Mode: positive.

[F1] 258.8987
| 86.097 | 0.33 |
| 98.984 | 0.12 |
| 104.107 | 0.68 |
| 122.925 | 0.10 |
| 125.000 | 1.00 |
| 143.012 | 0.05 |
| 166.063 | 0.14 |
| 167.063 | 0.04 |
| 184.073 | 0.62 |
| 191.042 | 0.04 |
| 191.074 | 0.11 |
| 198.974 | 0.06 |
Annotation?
Formula: undetermined. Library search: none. RT = 0.6 min

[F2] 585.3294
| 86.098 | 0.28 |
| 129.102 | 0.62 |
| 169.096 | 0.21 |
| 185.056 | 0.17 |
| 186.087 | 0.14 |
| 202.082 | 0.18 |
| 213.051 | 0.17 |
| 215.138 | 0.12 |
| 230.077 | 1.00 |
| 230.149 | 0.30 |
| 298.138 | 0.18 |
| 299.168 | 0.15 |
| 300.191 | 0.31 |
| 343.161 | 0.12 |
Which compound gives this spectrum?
Formula: undetermined. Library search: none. RT = 3.9 min

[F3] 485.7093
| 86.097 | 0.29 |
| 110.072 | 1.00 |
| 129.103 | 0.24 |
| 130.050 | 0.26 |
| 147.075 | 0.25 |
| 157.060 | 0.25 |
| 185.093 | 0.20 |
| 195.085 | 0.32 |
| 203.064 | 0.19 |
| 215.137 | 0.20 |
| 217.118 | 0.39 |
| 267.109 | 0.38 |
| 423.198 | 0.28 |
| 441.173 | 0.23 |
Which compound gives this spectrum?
Small ions: 157.060 C6H9N2O3+, 130.050 C5H8NO3+, 129.103 C6H13N2O+, 110.072 C5H8N3+, 86.097 C5H12N+. Often a marker: 110.072 (histidine immonium), 86.097 (leucine or isoleucine immonium); isomers are possible. Formula: undetermined. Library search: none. RT = 3.3 min

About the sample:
Species: Kyphosus vaigiensis
Instrument: maXis
Preparation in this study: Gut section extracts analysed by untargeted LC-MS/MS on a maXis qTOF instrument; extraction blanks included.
Sample: setting: farmed; material: pyloric caeca; treatment: Gracilaria diet
Project: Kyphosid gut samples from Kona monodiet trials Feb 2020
